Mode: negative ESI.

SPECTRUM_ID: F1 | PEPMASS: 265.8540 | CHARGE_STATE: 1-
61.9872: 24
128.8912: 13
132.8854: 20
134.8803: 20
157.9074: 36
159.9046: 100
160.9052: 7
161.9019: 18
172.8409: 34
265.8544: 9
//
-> Likely inorganic or metal-containing ion. RT = 7.4 min Collision energy 40.

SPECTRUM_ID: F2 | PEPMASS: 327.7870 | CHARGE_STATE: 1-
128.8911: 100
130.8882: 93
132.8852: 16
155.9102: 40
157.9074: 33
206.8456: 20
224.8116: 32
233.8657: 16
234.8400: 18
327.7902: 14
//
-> Likely inorganic or metal-containing ion. RT = 7.4 min Collision energy 40.

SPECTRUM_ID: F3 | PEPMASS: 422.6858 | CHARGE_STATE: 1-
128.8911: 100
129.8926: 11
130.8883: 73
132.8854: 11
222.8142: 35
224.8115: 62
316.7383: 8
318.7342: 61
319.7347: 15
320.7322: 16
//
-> Likely inorganic or metal-containing ion. RT = 7.4 min Collision energy 40.

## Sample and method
Sample origin: Homo sapiens
MS platform: Thermo Orbitrap Exploris 120
Method: negative ion mode, C18
Material: whole blood
Sample: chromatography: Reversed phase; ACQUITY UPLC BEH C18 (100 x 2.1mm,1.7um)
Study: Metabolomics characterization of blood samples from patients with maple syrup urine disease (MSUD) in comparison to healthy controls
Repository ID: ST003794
